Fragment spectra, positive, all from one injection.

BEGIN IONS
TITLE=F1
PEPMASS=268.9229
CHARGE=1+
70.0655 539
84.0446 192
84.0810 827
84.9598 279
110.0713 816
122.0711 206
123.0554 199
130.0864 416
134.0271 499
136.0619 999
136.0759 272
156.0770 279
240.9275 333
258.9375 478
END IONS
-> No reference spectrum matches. Formula: undetermined. Mass differences fit CO to 240.9275. Eluted at 0.3 min.

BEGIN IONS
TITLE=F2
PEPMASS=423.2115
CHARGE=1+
81.0338 256 C5H5O+
84.0810 999 C5H10N+
86.0965 199 C5H12N+
110.0714 179 C5H8N3+
129.1025 230 C6H13N2O+
207.1127 212 C11H15N2O2+
225.0873 529 C10H13N2O4+ (C6H18N2O5 lost)
242.1138 834 C10H16N3O4+ (C6H15NO5 lost)
322.1406 209 C15H20N3O5+ (CH11NO4 lost)
339.1665 535
369.1782 263 C16H25N4O6+ (3 H2O lost)
387.1873 270 C16H27N4O7+ (2 H2O lost)
405.1974 255 C16H29N4O8+ (H2O lost)
423.2130 383 precursor
END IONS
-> Ion C16H31N4O9+, likely [M+H]+ of C16H30N4O9; structure open. Class: Carboxylic acids and derivatives. Estimated probability 0.87. Eluted at 0.3 min.
Chance of each structure for C16H30N4O9 [M+H]+: 17% NC(=O)CC(NC(=O)C(N)CCCCNCC(=O)C(O)C(O)C(O)CO)C(=O)O (in silico) | 83% other

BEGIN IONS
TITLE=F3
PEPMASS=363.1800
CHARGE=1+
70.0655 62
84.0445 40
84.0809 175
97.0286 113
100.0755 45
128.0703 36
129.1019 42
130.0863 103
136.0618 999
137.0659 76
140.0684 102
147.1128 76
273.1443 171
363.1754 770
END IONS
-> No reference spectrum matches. Formula: undetermined. By mass alone: 84.0809 C5H10N+, 70.0655 C4H8N+. Commonly read as 84.0809 (lysine or pipecolate immonium), though other structures fit. Eluted at 0.3 min.

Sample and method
Sample origin: Mus musculus
MS platform: Q Exactive
Preparation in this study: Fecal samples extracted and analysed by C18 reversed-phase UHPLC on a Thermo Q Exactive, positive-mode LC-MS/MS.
Method: C18 RP UHPLC, Q Exactive, positive mode
Latitude and longitude as deposited: 42.06 N, 87.67 W
Strain: C57BL/6N
Material: feces
Time: day 4 of sleep disruption
Medium: high-fat diet
Treatment: control (no sleep disruption)
Title: ONR MouseStudy
Keywords: Sleep Disruption
